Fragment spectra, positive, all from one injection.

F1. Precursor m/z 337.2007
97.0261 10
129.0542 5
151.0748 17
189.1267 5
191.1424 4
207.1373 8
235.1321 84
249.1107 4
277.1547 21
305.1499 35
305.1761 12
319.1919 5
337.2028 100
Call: Low-mass fragments fit 151.0748 C9H11O2+, 129.0542 C6H9O3+. Observed at 6.4 min.

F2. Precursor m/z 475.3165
95.0848 1 C7H11+
109.0637 1 C7H9O+
135.0797 1 C9H11O+
137.0587 1 C8H9O2+
149.0948 1 C10H13O+
151.0743 1 C9H11O2+
161.0951 1 C11H13O+
180.1007 1 C10H14NO2+
197.1287 1
229.1562 2
247.1687 2 C16H23O2+
276.1949 3 C17H26NO2+
309.2156 2 C17H29N2O3+
323.2326 1 C18H31N2O3+
369.1668 1
415.1700 1
439.1703 1
439.2915 1
447.3181 2
457.1740 2
457.3050 13 C27H41N2O4+
475.3157 100 C27H43N2O5+ (precursor)
Call: Tentative composition C27H43N2O5+. Observed at 6.3 min.

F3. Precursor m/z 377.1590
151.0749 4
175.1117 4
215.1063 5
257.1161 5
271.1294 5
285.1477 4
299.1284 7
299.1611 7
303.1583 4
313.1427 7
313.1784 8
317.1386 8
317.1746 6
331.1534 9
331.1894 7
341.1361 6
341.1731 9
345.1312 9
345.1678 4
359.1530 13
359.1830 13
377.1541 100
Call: Losses from the precursor: CH4O to 345.1312, 2 H2O to 341.1361, CH2O2 to 331.1534, CH2O2 + H2O to 313.1427. Low-mass fragments fit 151.0749 C9H11O2+. Observed at 6.4 min.

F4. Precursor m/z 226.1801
138.0906 1 C8H12NO+
180.1742 3 C12H22N+
208.1692 19 C13H22NO+
226.1796 100 C13H24NO2+ (precursor)
Call: C13H24NO2+; most likely C13H23NO2 as [M+H]+. No structure assigned. Observed at 6.6 min.

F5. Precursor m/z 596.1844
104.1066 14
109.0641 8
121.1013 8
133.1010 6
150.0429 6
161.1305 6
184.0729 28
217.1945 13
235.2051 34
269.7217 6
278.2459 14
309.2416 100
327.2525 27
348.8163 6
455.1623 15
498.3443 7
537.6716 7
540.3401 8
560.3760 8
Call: Low-mass fragments fit 133.1010 C10H13+, 109.0641 C7H9O+, 104.1066 C5H14NO+. Observed at 7.9 min.

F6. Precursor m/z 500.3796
57.0333 5 C3H5O+
59.0488 64 C3H7O+
99.0794 6 C6H11O+
115.0750 12 C6H11O2+
117.0538 7 C5H9O3+
117.0906 100 C6H13O2+
131.0697 5 C6H11O3+
175.1324 34 C9H19O3+
233.1731 10 C12H25O4+
Call: Likely PPG (8), CC(O)COC(C)COC(C)COC(C)COC(C)COC(C)COC(C)COC(C)CO (C24H50O9, [M+NH4]+). Likely class: Organooxygen compounds. Observed at 7.2 min.
Ranked candidates for C24H50O9 [M+NH4]+: PPG (8), CC(O)COC(C)COC(C)COC(C)COC(C)COC(C)COC(C)COC(C)CO (71%); CC(O)COC(C)COC(C)COC(C)COCC(C)OCC(C)OCC(C)OCC(C)O (6%); none of these (23%)

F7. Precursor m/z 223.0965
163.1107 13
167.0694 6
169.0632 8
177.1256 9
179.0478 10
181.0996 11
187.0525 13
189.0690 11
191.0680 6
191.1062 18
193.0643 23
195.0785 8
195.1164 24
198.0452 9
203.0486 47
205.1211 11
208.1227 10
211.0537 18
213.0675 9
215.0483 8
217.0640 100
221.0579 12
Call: Ion formula C12H15O4+; adduct and structure open. A better scan would help confirm this. Observed at 7.8 min.

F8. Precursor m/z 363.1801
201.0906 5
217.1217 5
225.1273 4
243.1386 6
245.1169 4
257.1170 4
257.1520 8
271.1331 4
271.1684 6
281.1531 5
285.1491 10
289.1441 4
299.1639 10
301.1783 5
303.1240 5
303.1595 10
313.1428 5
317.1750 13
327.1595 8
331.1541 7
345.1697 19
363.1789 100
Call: C20H27O6+; most likely C20H26O6 as [M+H]+. No structure assigned. Observed at 6.7 min.

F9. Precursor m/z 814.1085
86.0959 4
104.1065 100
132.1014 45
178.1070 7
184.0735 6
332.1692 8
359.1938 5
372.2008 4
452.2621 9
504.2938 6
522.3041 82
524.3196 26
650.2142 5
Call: Low-mass fragments fit 132.1014 C6H14NO2+, 104.1065 C5H14NO+. Often a marker: 104.1065 (choline); isomers are possible. Observed at 7.8 min.

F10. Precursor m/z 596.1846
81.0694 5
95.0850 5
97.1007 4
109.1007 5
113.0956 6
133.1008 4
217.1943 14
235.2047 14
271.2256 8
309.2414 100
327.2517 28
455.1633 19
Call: Losses from the precursor: C2H8NO4P to 455.1633. Low-mass fragments fit 113.0956 C7H13O+, 109.1007 C8H13+, 95.0850 C7H11+. Observed at 7.9 min.

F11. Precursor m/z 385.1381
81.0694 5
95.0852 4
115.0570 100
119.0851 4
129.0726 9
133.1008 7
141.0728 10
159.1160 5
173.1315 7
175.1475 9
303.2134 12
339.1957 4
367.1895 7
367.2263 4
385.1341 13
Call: Low-mass fragments fit 173.1315 C13H17+, 133.1008 C10H13+, 81.0694 C6H9+. Observed at 7.3 min.

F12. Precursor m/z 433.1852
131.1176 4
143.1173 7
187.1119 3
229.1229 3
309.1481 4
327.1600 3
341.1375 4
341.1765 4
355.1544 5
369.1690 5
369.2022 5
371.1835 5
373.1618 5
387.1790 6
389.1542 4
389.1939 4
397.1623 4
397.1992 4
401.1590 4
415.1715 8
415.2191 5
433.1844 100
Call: Ion formula C23H29O8+; adduct and structure open. Observed at 6.2 min.

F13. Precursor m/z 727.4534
156.1012 6 C8H14NO2+
184.0720 1
212.1639 2 C12H22NO2+
673.4059 1
691.4255 4
692.4399 2
709.4395 19 C41H61N2O8+
710.4421 11
727.4498 100 C41H63N2O9+ (precursor)
Call: C41H63N2O9+; most likely C41H62N2O9 as [M+H]+. No structure assigned. Observed at 7.3 min.

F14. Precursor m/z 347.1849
156.1013 23
213.1264 4 C15H17O+
227.1056 5 C15H15O2+
241.1223 6 C16H17O2+
255.1369 5 C17H19O2+
255.1728 5 C18H23O+
259.1306 4
269.1154 5 C17H17O3+
269.1524 7 C18H21O2+
273.1840 10 C18H25O2+
283.1685 13 C19H23O2+
287.1243 7
287.1635 8 C18H23O3+
301.1434 8
301.1790 12 C19H25O3+
311.1627 9 C20H23O3+
315.1228 6
320.2027 7
329.1375 9
329.1735 21 C20H25O4+
329.2087 19
347.1836 100 C20H27O5+ (precursor)
Call: Ion formula C20H27O5+; adduct and structure open. Observed at 6.6 min.

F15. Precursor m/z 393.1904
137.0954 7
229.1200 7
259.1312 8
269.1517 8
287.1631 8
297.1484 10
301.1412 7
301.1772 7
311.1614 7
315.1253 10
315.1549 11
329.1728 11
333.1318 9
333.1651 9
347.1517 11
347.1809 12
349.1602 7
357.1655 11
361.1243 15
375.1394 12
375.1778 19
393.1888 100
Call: Ion formula C21H29O7+; adduct and structure open. A better scan would help confirm this. Observed at 6.3 min.

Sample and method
Source given for the study: environmental samples
MS platform: LTQ Orbitrap Elite
Study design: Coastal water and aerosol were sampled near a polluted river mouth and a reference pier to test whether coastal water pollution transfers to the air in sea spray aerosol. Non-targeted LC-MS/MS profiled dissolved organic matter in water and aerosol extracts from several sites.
Latitude and longitude as deposited: 32.63 N, 117.14 W
Material: seawater or river water
Extract: PPL solid-phase extraction
Setting: surf zone
Method: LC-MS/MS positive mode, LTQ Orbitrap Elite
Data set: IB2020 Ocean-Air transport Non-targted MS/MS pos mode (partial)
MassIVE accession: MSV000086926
